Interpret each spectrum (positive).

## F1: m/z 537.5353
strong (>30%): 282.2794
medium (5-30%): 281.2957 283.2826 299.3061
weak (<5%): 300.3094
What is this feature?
[M+H]+ of C34H68N2O2; a weak lead is N-[2-(hexadecanoylamino)ethyl]hexadecanamide, CCCCCCCCCCCCCCCC(=O)NCCNC(=O)CCCCCCCCCCCCCCC or something close to it. (p = 0.68). RT 694 s.
Fragment ions: 299.3061: C18H39N2O+; 282.2794: C18H36NO+; 281.2957: C18H37N2+
Candidates for C34H68N2O2 [M+H]+, with the chance of each: N-[2-(hexadecanoylamino)ethyl]hexadecanamide, CCCCCCCCCCCCCCCC(=O)NCCNC(=O)CCCCCCCCCCCCCCC, p=0.68; none of these, p=0.32

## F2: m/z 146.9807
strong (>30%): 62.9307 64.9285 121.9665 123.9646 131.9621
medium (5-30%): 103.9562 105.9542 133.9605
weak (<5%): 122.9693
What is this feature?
Likely inorganic or metal-containing ion. (p = 0.80). RT 730 s.

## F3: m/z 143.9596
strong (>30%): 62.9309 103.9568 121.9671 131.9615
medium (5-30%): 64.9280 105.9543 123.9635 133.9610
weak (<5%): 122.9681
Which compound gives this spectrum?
Likely inorganic or metal-containing ion. (p = 0.80). RT 699 s.

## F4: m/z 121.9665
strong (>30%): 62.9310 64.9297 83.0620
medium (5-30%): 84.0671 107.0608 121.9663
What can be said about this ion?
Likely inorganic or metal-containing ion. (p = 0.80). RT 730 s.

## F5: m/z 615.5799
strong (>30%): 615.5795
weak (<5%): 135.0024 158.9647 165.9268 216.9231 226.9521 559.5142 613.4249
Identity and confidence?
Ion formula C38H76N2NaO2+; adduct and structure open. This ion alone may not settle the call. RT 720 s.

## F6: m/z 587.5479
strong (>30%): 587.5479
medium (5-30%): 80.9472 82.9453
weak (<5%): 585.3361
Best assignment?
Likely inorganic or metal-containing ion. This scan alone may not settle the call. (p = 0.78). RT 689 s.

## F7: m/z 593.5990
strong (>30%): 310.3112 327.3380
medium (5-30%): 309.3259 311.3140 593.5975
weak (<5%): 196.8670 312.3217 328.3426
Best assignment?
Ion formula probably C38H77N2O2+. The call may need more than this one scan. (p = 0.82). RT 724 s.
Fragment ions: 593.5975: precursor; 327.3380: C20H43N2O+; 310.3112: C20H40NO+
Candidates for C38H76N2O2 [M+H]+, with the chance of each: CCCCCCCCCCCCCCCCCC(=O)NCCNC(=O)CCCCCCCCCCCCCCCCC, p=0.52; N-(2-aminoethyl)-N-octadecanoyloctadecanamide, CCCCCCCCCCCCCCCCCC(=O)N(CCN)C(=O)CCCCCCCCCCCCCCCCC, p=0.03; none of these, p=0.45

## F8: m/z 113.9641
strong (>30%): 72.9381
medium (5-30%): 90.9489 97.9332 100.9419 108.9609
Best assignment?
Likely inorganic or metal-containing ion. (p = 0.80). RT 742 s.

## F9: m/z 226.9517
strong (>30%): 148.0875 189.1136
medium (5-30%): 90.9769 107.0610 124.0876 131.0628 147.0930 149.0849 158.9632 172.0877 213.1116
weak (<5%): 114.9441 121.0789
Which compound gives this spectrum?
Likely inorganic or metal-containing ion. This scan alone may not settle the call. (p = 0.78). RT 731 s.

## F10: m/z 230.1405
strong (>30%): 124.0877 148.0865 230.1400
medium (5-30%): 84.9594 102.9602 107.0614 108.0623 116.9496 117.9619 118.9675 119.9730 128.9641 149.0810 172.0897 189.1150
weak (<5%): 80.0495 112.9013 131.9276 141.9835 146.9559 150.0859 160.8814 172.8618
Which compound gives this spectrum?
Ion formula probably C12H16N5+. This scan alone may not settle the call. RT 736 s.

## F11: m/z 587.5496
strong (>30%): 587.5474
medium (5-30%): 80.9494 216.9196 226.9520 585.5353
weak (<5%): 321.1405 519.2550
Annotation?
Likely inorganic or metal-containing ion. (p = 0.65). RT 721 s.

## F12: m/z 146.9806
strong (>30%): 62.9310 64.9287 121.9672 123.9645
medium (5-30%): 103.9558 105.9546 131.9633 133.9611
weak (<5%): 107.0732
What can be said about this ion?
Likely inorganic or metal-containing ion. (p = 0.80). RT 701 s.

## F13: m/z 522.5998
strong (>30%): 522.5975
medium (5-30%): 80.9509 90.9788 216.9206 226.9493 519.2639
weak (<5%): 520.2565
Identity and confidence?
Likely inorganic or metal-containing ion. (p = 0.80). RT 721 s.

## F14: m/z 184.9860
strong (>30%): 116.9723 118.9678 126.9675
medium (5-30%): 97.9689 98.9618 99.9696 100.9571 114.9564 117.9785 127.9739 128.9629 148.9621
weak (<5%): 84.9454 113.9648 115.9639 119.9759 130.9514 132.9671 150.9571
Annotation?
Likely inorganic or metal-containing ion. (p = 0.80). RT 734 s.

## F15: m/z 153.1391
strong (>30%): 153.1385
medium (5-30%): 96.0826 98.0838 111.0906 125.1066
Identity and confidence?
Ion formula probably C9H17N2+. This scan alone may not settle the call. RT 728 s.

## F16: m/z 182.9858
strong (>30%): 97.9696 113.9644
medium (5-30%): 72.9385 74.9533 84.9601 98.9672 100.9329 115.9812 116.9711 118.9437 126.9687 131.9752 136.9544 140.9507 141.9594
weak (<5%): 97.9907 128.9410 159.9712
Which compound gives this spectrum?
Likely inorganic or metal-containing ion. (p = 0.80). RT 745 s.

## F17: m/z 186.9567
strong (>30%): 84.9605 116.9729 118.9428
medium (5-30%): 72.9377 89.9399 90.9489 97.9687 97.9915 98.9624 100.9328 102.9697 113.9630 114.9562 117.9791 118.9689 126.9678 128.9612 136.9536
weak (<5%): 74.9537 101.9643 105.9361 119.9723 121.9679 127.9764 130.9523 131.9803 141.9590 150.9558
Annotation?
Likely inorganic or metal-containing ion. (p = 0.80). RT 745 s.

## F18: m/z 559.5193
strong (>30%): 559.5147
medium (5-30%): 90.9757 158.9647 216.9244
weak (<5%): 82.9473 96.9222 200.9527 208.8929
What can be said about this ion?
Likely inorganic or metal-containing ion. This scan alone may not settle the call. (p = 0.77). RT 726 s.

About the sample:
Organism or sample type: Acinonyx jubatus
Mass spectrometer: maXis
Preparation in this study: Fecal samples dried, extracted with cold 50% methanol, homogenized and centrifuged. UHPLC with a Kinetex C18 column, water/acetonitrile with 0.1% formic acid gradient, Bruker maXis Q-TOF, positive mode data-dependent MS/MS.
Material: feces
Extract: 50% methanol
Treatment: diet transition phase 3
Method: C18 UHPLC, maXis Q-TOF, positive mode
Project: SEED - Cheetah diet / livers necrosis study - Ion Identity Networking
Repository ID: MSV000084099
